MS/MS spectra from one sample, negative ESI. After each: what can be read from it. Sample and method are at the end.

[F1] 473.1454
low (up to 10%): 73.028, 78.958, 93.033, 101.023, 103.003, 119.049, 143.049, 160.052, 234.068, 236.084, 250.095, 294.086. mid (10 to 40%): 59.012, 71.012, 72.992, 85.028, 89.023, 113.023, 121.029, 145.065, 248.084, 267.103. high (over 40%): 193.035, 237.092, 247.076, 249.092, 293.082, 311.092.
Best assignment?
Ion C24H25O10-, likely [M-H]- of C24H26O10; structure open. Collision energy 27.5.

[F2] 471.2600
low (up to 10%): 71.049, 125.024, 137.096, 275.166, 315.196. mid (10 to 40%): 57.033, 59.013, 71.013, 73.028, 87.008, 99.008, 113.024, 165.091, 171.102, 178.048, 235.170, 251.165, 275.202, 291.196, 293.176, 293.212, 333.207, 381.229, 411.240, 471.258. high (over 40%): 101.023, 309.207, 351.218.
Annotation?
Ion formula C24H39O9-; adduct and structure open. Collision energy 27.5.

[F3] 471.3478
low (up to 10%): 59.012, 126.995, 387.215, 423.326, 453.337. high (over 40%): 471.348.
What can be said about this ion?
Ion C30H47O4-, likely [M-H]- of C30H48O4; structure open. Collision energy 27.5.

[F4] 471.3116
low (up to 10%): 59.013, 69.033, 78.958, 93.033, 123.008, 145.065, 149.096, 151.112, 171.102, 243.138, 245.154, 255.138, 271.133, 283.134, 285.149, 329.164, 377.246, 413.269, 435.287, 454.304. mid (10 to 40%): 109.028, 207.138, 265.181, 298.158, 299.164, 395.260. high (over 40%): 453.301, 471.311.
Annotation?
Ion C29H43O5-, likely [M-H]- of C29H44O5; structure open. Collision energy 27.5.
Annotated peaks: 471.311 = precursor; 453.301 = C29H41O4- (loss of H2O); 395.260 = C26H35O3- (loss of C3H8O2); 298.158 = C19H22O3-•; 283.134 = C18H19O3-; 265.181 = C16H25O3-

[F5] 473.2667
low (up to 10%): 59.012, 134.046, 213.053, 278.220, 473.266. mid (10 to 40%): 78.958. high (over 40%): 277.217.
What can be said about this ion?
Ion C24H42O7P-, likely [M-H]- of C24H43O7P; structure open. Collision energy 27.5.
Structure candidates for C24H43O7P [M-H]-, most likely first: 0.43 CCCCCC=CCC=CCC=CCCCCC(=O)OCC(O)COP(=O)(O)OCCC; 0.57 none of these
Annotated peaks: 473.266 = precursor; 277.217 = C18H29O2-

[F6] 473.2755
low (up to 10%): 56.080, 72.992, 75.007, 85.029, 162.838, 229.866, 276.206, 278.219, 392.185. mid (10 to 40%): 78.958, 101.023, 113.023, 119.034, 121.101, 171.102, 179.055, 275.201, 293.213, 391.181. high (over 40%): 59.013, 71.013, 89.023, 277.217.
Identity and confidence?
Ion formula probably C24H41O9-. The call may need more than this one scan. Collision energy 27.5.

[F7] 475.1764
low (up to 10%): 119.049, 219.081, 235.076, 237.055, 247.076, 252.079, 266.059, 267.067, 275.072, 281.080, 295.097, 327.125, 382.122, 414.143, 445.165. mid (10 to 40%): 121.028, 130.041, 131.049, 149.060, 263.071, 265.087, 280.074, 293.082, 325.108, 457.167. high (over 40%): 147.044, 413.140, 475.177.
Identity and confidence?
Ion formula probably C28H27O7-. Collision energy 27.5.
Structure candidates for C28H28O7 [M-H]-, most likely first: 0.10 Chushizisin i, COc1cc(C2OCC3C(c4ccc(O)cc4)OCC23)cc2c1OC(c1ccc(O)cc1)C2CO; 0.90 none of these
Annotated peaks: 475.177 = precursor; 457.167 = C28H25O6- (loss of H2O); 413.140 = C26H21O5- (loss of C2H6O2); 327.125 = C19H19O5-; 325.108 = C19H17O5-; 295.097 = C18H15O4-; 293.082 = C18H13O4-; 280.074 = C17H12O4-•; 275.072 = C18H11O3-; 267.067 = C16H11O4-; 263.071 = C17H11O3-

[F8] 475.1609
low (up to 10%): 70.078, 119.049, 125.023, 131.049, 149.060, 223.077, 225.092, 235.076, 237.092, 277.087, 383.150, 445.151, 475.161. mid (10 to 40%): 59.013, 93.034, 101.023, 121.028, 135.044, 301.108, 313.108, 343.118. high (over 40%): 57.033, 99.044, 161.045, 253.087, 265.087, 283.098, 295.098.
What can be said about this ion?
Precursor loses C6H10O5 to 313.108, C6H12O6 to 295.098. Collision energy 27.5.

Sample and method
Species named by the depositors: Cucurbita moschata
Instrument: Q Exactive
Project: Reference metabolome of Cucurbita moschata, several tissues, redundant spectra removed
